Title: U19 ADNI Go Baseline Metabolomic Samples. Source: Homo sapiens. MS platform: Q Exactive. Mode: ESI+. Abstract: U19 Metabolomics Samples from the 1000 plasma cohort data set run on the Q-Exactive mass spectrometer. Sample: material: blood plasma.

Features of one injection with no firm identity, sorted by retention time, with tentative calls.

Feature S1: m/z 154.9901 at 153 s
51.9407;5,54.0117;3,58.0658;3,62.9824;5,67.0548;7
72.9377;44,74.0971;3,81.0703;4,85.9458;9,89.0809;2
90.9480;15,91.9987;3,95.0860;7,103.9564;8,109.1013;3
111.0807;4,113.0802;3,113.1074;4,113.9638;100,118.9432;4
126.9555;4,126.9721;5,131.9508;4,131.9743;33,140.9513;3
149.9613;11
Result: Likely inorganic or metal-containing ion. (p = 0.80)

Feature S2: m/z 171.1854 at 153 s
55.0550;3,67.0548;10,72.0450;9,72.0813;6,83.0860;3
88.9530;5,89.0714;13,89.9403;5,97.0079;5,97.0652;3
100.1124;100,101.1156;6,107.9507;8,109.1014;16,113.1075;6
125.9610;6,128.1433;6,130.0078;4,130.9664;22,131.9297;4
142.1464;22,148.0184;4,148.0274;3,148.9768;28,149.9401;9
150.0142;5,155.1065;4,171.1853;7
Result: Ion C10H23N2+, likely [M+H]+ of C10H22N2; structure open. (p = 0.86).
Candidates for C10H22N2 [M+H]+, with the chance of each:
- 0.17 N,N,N',N'-tetraethylethene-1,2-diamine, CCN(C=CN(CC)CC)CC
- 0.83 something else
Peak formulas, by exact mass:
- 67.0548 C5H7+
- 72.0813 C4H10N+ (C6H13N lost)
- 100.1124 C6H14N+ (C4H9N lost)
- 113.1075 C6H13N2+ (C4H10 lost)
- 128.1433 C8H18N+ (C2H5N lost)
- 171.1853 C10H23N2+ precursor

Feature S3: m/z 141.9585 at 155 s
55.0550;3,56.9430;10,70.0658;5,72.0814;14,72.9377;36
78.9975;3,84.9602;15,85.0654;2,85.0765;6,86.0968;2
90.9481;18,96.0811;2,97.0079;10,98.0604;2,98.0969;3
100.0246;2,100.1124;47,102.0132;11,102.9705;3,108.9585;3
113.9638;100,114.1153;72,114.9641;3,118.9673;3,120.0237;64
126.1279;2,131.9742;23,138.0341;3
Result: Likely inorganic or metal-containing ion. (p = 0.80)

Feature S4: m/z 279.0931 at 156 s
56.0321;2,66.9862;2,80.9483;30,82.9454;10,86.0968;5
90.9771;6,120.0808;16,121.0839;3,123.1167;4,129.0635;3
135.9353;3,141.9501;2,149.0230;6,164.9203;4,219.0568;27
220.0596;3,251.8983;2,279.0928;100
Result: Low-mass fragments fit 86.0968 C5H12N+. Often a marker: 86.0968 (leucine or isoleucine immonium); isomers are possible.

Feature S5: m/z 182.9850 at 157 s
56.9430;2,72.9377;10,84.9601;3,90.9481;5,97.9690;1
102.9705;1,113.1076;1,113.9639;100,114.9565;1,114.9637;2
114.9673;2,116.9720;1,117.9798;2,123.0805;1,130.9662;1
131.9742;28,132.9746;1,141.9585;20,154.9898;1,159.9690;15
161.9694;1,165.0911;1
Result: Likely inorganic or metal-containing ion. (p = 0.80)

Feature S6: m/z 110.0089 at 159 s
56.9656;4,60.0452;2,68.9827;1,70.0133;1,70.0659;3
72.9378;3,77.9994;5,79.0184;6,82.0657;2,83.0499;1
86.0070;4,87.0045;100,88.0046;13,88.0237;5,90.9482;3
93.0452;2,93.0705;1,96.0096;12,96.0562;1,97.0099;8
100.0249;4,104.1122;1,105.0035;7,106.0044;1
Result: Probably not a sample metabolite as such: magnesium adduct ion, MgC3H4NO2+. (p = 0.94)

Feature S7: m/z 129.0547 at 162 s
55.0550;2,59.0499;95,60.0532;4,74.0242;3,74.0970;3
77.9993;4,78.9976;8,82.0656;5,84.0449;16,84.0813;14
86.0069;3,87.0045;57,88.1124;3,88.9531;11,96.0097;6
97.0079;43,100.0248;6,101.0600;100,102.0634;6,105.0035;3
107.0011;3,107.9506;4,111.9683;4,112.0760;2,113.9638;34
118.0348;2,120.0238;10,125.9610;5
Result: Precursor loses CO to 101.0600. Low-mass fragments fit 101.0600 C5H9O2+.

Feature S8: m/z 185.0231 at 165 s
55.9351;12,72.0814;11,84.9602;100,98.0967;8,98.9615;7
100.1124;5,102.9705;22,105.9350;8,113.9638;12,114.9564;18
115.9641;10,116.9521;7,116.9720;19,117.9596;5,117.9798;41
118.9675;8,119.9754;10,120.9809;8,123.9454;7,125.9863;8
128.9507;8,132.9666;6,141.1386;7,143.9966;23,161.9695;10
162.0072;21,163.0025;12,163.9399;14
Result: Likely inorganic or metal-containing ion. (p = 0.80)

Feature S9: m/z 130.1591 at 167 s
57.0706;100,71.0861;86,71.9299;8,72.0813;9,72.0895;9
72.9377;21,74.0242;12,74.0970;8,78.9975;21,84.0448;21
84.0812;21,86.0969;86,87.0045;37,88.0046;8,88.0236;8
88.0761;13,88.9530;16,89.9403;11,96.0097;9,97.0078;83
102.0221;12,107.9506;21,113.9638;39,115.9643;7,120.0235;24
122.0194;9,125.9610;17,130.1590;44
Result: Ion formula C8H20N+; adduct and structure open.

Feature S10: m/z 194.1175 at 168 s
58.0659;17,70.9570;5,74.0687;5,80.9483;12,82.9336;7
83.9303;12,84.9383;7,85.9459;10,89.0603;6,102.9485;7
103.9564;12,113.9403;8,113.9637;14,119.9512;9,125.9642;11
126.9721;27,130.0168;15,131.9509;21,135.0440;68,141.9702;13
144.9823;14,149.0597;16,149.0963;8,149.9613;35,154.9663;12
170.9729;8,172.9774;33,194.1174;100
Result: Ion formula C11H16NO2+; adduct and structure open. This scan alone may not settle the call. Much of the strong signal is not assigned to this ion.

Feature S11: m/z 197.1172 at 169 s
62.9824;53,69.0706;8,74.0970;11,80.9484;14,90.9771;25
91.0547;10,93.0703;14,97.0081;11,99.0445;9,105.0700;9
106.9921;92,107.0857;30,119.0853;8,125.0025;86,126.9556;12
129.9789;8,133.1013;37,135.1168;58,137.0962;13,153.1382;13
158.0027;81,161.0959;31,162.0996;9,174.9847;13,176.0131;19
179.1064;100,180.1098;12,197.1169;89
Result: [M+H]+ of C11H16O3, probably Loliolide, CC1(C)CC(O)CC2(C)OC(=O)C=C12. Much of the strong signal is not assigned to this ion.

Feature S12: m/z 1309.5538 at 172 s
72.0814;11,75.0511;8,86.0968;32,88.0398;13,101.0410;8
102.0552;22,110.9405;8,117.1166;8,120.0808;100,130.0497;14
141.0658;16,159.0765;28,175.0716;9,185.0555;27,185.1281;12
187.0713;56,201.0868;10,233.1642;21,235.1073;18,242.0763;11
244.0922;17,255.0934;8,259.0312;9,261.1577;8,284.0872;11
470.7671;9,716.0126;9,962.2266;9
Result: Low-mass fragments fit 159.0765 C6H11N2O3+, 141.0658 C6H9N2O2+, 130.0497 C5H8NO3+, 120.0808 C8H10N+, 102.0552 C4H8NO2+, 86.0968 C5H12N+. Often a marker: 120.0808 (phenylalanine immonium), 86.0968 (leucine or isoleucine immonium); isomers are possible.

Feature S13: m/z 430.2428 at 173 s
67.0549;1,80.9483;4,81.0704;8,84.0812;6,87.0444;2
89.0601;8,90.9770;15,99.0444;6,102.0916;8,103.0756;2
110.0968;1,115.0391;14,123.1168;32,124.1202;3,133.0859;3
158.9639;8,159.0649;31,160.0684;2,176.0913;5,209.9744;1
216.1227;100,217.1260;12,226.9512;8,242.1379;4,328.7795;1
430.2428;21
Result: [M+H]+ of C21H35NO8, probably COC(=O)CCC(=O)OCCN1C(C)(C)CC(OC(=O)CCC(=O)OC)CC1(C)C. Likely class: Carboxylic acids and derivatives. (p = 0.77).
Candidates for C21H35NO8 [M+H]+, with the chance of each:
- 0.77 COC(=O)CCC(=O)OCCN1C(C)(C)CC(OC(=O)CCC(=O)OC)CC1(C)C
- 0.23 something else
Peak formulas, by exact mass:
- 81.0704 C6H9+
- 84.0812 C5H10N+ tetrahydropyridinium (piperidine type)
- 89.0601 C4H9O2+
- 99.0444 C5H7O2+
- 102.0916 C5H12NO+
- 115.0391 C5H7O3+
- 123.1168 C9H15+
- 159.0649 C7H11O4+
- 176.0913 C7H14NO4+
- 216.1227 C10H18NO4+
- 242.1379 C12H20NO4+
- 430.2428 C21H36NO8+ precursor

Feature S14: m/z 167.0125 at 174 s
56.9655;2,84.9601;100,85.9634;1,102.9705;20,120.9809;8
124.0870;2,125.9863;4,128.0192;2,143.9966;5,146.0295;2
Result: Likely inorganic or metal-containing ion. (p = 0.80)

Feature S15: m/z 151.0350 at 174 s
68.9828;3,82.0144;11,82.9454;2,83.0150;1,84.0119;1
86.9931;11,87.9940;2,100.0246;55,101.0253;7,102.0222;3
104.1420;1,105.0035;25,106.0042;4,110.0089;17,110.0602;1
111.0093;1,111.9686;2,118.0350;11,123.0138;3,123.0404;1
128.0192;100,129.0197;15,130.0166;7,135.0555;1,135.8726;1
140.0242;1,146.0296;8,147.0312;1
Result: Probably not a sample metabolite as such: magnesium adduct ion, MgC5H7N2O2+. (p = 0.79)

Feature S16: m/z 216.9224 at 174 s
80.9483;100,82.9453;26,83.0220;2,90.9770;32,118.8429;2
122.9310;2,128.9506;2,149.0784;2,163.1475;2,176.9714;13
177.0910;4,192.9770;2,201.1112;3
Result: Probably not a sample metabolite as such: salt cluster ion, C2O2ClF3Na3+. (p = 0.97)

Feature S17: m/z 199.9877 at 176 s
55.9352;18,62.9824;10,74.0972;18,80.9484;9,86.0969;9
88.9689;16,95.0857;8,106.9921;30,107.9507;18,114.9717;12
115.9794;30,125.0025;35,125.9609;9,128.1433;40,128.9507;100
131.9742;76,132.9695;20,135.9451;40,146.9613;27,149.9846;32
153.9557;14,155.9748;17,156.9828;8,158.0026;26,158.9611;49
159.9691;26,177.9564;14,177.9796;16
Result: Likely inorganic or metal-containing ion. (p = 0.80)

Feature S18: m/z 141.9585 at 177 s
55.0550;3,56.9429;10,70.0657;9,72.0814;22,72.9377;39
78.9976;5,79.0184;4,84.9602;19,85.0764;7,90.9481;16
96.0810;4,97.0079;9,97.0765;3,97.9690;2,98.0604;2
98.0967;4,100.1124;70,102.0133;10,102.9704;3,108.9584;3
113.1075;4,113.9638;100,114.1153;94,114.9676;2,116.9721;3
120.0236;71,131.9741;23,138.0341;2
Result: Likely inorganic or metal-containing ion. (p = 0.80)

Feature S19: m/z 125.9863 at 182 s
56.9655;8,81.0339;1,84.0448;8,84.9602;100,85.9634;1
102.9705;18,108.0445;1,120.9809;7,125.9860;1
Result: Probably not a sample metabolite as such: calcium adduct ion, CaC3H4NO2+. (p = 0.65)
